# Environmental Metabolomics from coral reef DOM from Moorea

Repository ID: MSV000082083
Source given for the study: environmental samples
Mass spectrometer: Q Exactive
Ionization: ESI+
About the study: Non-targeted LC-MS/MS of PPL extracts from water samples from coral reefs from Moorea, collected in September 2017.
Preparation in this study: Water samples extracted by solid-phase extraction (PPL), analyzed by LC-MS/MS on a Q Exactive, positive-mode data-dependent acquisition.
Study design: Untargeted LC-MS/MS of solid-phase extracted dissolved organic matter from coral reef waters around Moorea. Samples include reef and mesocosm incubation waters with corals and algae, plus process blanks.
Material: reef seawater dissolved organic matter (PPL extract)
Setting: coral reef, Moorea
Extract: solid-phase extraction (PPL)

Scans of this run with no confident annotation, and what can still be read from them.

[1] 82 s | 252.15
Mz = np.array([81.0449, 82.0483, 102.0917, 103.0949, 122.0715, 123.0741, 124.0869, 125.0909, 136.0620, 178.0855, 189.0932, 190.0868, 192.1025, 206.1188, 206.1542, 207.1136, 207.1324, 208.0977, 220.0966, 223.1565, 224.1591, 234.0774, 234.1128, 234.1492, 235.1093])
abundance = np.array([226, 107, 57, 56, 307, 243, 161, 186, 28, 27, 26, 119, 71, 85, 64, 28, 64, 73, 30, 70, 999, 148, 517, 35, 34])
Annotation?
Low-mass fragments fit 122.0715 C6H8N3+, 81.0449 C4H5N2+.

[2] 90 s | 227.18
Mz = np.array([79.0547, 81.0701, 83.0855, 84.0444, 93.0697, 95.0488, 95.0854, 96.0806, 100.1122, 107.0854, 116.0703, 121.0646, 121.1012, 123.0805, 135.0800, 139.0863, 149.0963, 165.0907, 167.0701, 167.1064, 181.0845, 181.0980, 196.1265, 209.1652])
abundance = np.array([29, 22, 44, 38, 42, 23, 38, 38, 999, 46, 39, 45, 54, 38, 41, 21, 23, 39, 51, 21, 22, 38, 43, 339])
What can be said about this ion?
Low-mass fragments fit 121.1012 C9H13+.

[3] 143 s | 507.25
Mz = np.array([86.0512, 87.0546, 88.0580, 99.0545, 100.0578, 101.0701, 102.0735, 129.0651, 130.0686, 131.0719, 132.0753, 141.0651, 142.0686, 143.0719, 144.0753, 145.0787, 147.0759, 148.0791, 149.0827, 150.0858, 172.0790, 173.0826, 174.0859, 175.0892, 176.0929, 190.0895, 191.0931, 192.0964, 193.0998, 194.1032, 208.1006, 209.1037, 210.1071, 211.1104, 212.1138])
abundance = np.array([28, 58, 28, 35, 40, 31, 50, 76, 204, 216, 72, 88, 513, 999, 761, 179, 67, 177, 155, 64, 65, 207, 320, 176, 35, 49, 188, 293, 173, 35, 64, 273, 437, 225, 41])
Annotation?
Low-mass fragments fit 173.0826 C9H9N4+, 149.0827 C7H9N4+.

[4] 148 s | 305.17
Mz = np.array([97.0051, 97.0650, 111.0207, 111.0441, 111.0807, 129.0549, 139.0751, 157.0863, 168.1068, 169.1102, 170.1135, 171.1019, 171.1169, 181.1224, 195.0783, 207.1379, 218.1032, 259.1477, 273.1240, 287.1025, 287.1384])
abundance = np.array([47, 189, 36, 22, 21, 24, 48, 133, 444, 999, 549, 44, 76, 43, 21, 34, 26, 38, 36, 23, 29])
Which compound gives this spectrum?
Low-mass fragments fit 157.0863 C8H13O3+, 97.0650 C6H9O+.

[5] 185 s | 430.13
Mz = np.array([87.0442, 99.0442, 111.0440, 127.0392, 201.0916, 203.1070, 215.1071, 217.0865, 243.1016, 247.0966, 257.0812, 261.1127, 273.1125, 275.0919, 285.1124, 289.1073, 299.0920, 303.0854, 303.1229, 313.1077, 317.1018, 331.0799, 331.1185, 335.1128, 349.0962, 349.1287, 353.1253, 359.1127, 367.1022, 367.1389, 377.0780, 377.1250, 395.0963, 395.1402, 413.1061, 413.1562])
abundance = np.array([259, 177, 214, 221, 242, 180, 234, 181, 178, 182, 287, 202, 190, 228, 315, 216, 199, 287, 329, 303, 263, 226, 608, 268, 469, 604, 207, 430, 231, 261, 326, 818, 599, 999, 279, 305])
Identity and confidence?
Low-mass fragments fit 127.0392 C6H7O3+, 111.0440 C6H7O2+, 99.0442 C5H7O2+, 87.0442 C4H7O2+.

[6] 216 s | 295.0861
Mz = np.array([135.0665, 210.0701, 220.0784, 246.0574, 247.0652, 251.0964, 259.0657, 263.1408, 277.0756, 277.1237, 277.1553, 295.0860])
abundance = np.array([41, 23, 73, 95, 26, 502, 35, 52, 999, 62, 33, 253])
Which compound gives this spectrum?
Not annotated.

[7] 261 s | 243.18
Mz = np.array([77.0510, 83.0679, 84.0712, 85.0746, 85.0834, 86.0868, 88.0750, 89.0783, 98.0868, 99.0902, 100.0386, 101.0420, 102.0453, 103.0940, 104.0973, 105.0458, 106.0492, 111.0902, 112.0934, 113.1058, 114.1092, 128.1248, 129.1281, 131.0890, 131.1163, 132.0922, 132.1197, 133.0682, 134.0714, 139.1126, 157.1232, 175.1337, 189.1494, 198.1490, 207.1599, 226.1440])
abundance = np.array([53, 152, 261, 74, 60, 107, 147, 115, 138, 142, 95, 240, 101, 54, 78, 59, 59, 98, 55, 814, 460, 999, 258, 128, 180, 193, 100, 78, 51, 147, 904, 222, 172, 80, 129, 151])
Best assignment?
No confident match or formula.

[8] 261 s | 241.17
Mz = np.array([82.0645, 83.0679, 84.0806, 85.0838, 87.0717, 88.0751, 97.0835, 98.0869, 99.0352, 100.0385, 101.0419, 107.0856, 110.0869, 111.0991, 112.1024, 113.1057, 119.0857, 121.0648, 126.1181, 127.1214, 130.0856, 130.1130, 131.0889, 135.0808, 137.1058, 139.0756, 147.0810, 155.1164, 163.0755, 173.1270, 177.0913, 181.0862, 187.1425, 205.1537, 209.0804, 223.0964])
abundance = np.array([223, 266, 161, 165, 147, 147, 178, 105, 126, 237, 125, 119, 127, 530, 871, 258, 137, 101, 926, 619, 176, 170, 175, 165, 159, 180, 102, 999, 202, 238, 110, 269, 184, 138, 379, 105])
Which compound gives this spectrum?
Low-mass fragments fit 119.0857 C9H11+, 107.0856 C8H11+, 84.0806 C5H10N+. Commonly read as 84.0806 (lysine or pipecolate immonium), though other structures fit.

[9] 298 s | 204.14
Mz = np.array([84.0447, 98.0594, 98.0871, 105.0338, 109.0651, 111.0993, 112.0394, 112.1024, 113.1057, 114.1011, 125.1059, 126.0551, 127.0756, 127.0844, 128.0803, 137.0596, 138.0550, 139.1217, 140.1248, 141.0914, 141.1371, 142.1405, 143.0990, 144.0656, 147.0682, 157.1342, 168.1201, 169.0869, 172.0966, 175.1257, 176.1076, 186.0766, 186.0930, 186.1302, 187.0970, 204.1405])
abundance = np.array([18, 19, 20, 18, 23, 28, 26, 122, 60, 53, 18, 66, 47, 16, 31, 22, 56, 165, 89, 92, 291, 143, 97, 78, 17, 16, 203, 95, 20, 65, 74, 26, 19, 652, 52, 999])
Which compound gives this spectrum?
No annotation.

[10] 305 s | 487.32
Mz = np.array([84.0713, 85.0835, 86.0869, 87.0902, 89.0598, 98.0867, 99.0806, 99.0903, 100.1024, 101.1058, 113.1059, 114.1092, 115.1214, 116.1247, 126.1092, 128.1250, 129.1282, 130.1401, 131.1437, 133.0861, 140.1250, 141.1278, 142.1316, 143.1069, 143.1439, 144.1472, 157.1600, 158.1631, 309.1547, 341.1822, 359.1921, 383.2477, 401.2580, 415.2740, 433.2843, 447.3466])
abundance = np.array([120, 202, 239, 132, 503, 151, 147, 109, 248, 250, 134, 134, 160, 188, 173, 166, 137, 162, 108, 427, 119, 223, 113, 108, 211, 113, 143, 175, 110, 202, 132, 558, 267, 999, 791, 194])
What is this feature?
Low-mass fragments fit 143.1069 C8H15O2+, 141.1278 C9H17O+, 133.0861 C6H13O3+, 131.1437 C8H19O+, 99.0806 C6H11O+, 89.0598 C4H9O2+. Commonly read as 133.0861 (polyethylene glycol unit), 89.0598 (polyethylene glycol unit), though other structures fit.

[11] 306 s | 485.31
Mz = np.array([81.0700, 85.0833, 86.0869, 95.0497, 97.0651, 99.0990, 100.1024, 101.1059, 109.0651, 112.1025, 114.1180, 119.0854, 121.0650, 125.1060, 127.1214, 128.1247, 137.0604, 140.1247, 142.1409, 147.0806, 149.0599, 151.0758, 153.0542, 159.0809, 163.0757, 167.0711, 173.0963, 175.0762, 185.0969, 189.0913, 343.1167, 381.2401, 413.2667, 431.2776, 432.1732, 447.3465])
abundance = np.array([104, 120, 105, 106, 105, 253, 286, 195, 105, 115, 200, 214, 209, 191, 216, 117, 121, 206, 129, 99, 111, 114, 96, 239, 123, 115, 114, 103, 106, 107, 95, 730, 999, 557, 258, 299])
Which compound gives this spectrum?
Low-mass fragments fit 167.0711 C9H11O3+, 151.0758 C9H11O2+, 137.0604 C8H9O2+, 121.0650 C8H9O+, 119.0854 C9H11+, 109.0651 C7H9O+, 97.0651 C6H9O+, 95.0497 C6H7O+, 81.0700 C6H9+.

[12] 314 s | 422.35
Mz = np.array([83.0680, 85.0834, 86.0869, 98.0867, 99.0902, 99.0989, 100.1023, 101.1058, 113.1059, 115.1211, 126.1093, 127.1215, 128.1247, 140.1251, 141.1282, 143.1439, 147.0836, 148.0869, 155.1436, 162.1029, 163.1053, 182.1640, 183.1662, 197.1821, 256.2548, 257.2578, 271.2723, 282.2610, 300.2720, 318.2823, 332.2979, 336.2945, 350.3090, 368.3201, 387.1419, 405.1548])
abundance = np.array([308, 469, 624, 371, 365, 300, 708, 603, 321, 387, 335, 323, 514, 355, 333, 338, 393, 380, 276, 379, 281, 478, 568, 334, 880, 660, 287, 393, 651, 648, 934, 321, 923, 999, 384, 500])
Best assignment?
Low-mass fragments fit 162.1029 C9H12N3+, 155.1436 C10H19O+, 148.0869 C8H10N3+.

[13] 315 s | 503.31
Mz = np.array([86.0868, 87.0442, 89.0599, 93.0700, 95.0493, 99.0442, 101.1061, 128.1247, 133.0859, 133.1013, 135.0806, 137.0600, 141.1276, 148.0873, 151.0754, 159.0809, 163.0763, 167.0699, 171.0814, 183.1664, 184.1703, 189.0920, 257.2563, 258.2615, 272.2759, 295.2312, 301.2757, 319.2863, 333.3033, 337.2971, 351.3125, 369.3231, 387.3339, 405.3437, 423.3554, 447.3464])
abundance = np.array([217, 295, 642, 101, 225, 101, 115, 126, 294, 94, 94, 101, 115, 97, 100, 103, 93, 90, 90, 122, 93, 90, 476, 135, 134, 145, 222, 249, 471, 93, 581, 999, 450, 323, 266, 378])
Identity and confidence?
Low-mass fragments fit 148.0873 C8H10N3+, 141.1276 C9H17O+, 137.0600 C8H9O2+, 135.0806 C9H11O+, 133.1013 C10H13+, 133.0859 C6H13O3+, 99.0442 C5H7O2+, 95.0493 C6H7O+, 93.0700 C7H9+, 89.0599 C4H9O2+, 87.0442 C4H7O2+. Commonly read as 133.0859 (polyethylene glycol unit), 89.0599 (polyethylene glycol unit), though other structures fit.

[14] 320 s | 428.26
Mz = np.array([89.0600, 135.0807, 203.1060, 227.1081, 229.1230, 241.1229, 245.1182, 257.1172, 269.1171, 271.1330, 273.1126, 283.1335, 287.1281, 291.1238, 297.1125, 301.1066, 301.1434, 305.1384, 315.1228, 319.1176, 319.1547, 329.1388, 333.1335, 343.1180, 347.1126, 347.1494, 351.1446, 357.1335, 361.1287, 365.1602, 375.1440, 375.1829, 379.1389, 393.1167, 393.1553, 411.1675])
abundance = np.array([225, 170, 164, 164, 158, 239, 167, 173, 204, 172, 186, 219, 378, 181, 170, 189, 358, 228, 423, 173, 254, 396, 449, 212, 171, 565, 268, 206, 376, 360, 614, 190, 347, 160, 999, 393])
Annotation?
Low-mass fragments fit 135.0807 C9H11O+, 89.0600 C4H9O2+. Commonly read as 89.0600 (polyethylene glycol unit), though other structures fit.

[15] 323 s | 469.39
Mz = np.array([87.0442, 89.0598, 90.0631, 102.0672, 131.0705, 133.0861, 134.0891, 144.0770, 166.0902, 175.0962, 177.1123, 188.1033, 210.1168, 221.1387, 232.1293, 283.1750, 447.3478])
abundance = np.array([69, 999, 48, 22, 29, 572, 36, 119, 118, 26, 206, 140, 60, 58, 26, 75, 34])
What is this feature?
Low-mass fragments fit 144.0770 C5H10N3O2+, 133.0861 C6H13O3+, 89.0598 C4H9O2+, 87.0442 C4H7O2+. Commonly read as 133.0861 (polyethylene glycol unit), 89.0598 (polyethylene glycol unit), though other structures fit.
